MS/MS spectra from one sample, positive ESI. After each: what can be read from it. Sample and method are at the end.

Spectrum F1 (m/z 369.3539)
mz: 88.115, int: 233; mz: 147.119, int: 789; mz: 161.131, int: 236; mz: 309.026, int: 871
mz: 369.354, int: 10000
Ion formula probably C27H45+. Possibly formed in the source. RT = 771 s

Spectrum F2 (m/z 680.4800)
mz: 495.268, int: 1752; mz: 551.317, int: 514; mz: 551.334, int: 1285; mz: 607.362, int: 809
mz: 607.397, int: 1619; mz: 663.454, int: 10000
Likely Tris(2,4-di-tert-butylphenyl)phosphate, CC(C)(C)c1ccc(OP(=O)(Oc2ccc(C(C)(C)C)cc2C(C)(C)C)Oc2ccc(C(C)(C)C)cc2C(C)(C)C)c(C(C)(C)C)c1 (C42H63O4P, [M+NH4]+). RT = 476 s.
Possible structures for C42H63O4P [M+NH4]+ (probability): Tris(2,4-di-tert-butylphenyl)phosphate, CC(C)(C)c1ccc(OP(=O)(Oc2ccc(C(C)(C)C)cc2C(C)(C)C)Oc2ccc(C(C)(C)C)cc2C(C)(C)C)c(C(C)(C)C)c1, p=72%; tris(3,5-ditert-butylphenyl) phosphate, CC(C)(C)c1cc(OP(=O)(Oc2cc(C(C)(C)C)cc(C(C)(C)C)c2)Oc2cc(C(C)(C)C)cc(C(C)(C)C)c2)cc(C(C)(C)C)c1, p=4%; other, p=24%
Peaks: 495.268: C30H40O4P+ loss of C12H27N; 663.454: C42H64O4P+ loss of NH3

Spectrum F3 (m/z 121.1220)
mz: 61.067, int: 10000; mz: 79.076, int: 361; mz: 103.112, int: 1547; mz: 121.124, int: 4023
Ion formula probably C6H17O2+. Much of the strong signal is not assigned to this ion. RT = 1137 s

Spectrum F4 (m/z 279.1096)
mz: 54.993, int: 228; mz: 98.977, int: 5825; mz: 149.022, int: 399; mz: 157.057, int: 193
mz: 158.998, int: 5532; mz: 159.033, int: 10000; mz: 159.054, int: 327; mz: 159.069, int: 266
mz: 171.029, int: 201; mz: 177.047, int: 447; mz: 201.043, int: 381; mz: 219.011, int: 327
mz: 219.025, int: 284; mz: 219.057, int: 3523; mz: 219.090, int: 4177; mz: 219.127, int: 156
Likely metal adduct ion. RT = 1082 s

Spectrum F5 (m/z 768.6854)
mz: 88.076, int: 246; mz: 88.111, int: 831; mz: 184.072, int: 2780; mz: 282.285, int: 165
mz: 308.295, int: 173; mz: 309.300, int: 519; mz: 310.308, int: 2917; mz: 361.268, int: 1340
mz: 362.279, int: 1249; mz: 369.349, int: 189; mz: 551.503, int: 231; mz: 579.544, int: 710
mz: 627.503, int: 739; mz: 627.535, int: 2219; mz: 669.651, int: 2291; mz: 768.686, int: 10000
By mass alone: 88.111 C5H14N+, 88.076 C4H10NO+. RT = 515 s

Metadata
Method: positive mode
Run type: pooled QC
Title: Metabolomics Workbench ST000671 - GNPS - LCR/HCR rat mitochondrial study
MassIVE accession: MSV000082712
